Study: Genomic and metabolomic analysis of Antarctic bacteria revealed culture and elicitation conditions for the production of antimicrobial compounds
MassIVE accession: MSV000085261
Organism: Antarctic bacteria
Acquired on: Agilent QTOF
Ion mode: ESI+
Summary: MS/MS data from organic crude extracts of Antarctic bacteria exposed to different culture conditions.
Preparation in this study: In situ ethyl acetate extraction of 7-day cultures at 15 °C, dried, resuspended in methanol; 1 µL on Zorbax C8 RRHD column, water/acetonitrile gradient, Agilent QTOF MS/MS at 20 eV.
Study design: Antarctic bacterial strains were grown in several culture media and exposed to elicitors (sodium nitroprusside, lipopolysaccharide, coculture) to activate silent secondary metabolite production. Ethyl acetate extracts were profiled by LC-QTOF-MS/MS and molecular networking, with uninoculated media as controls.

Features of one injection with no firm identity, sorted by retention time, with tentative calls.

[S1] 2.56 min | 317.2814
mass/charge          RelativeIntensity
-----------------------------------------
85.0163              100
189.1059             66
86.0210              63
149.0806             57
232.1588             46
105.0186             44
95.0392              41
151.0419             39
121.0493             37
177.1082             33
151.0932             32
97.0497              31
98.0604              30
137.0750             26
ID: Ion formula probably C20H38NaO+. This ion alone may not settle the call. Some main peaks are unassigned, so the spectrum may be mixed.

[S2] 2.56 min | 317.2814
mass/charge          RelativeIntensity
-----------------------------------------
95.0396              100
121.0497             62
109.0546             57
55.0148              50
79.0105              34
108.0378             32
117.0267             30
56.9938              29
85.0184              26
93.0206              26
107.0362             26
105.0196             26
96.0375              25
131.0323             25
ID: Ion formula probably C20H38NaO+. This ion alone may not settle the call. Some main peaks are unassigned, so the spectrum may be mixed.

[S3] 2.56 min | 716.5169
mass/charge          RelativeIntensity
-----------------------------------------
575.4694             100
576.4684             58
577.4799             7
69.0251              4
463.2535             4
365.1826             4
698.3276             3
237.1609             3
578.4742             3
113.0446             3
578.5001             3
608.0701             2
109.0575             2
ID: C39H75NO8P+; most likely C39H74NO8P as [M+H]+. No structure assigned. Class: Glycerophospholipids. A better scan would help confirm this. Confidence 0.92.
Fragment ions: 575.4694 C36H63O5+ loss of C3H12NO3P; 576.4684 C32H67NO5P+ loss of C7H8O3; 577.4799 C36H65O5+ loss of C3H10NO3P

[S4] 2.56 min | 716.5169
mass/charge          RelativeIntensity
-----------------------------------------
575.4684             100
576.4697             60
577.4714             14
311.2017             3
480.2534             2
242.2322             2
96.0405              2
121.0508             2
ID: C39H75NO8P+; most likely C39H74NO8P as [M+H]+. No structure assigned. Class: Glycerophospholipids. A better scan would help confirm this. Confidence 0.92.
Fragment ions: 575.4684 C36H63O5+ loss of C3H12NO3P; 576.4697 C32H67NO5P+ loss of C7H8O3

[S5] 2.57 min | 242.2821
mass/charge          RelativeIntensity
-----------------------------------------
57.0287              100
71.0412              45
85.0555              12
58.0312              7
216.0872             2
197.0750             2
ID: Ion formula probably C16H36N+. A better scan would help confirm this. Some main peaks are unassigned, so the spectrum may be mixed.

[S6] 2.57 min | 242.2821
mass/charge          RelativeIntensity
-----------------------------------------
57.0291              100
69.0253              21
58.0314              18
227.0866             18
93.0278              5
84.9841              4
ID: Ion formula probably C16H36N+. Some main peaks are unassigned, so the spectrum may be mixed.

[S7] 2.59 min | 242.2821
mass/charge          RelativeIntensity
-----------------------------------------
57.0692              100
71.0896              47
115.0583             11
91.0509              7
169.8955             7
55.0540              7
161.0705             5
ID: The ion is C16H36N+. Class: Organonitrogen compounds. A better scan would help confirm this. Confidence 0.98.
Fragment ions: 55.0540 C4H7+ loss of C12H29N; 57.0692 C4H9+ loss of C12H27N

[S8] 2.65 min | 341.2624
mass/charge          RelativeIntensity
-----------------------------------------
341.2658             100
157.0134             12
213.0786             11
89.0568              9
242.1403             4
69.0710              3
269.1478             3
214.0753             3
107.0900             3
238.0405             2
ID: Ion formula probably C18H38NaO4+. This ion alone may not settle the call.
